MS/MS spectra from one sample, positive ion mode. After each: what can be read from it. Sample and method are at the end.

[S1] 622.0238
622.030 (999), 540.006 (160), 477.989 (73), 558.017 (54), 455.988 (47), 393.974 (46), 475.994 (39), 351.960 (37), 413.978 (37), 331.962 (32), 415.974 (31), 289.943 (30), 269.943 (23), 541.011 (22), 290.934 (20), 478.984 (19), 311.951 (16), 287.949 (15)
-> Likely inorganic or metal-containing ion. This scan alone may not settle the call. Estimated probability 0.78. RT = 103 s

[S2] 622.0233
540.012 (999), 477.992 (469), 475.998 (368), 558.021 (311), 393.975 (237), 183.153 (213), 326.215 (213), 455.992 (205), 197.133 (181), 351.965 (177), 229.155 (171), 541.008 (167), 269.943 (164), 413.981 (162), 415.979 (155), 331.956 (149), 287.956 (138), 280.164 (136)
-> Likely inorganic or metal-containing ion. This scan alone may not settle the call. Estimated probability 0.75. RT = 183 s

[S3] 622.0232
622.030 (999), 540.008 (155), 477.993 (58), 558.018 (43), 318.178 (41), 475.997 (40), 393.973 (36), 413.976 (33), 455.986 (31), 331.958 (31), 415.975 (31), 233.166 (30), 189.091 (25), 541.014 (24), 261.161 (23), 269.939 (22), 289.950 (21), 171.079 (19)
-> Likely inorganic or metal-containing ion. This scan alone may not settle the call. Estimated probability 0.77. RT = 217 s

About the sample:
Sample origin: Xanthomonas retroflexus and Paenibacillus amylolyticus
Acquired on: microTOF LC
Treatment: co-culture interaction zone
Extract: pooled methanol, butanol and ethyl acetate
Medium: 50% tryptic soy agar
Time: 24 h
Project: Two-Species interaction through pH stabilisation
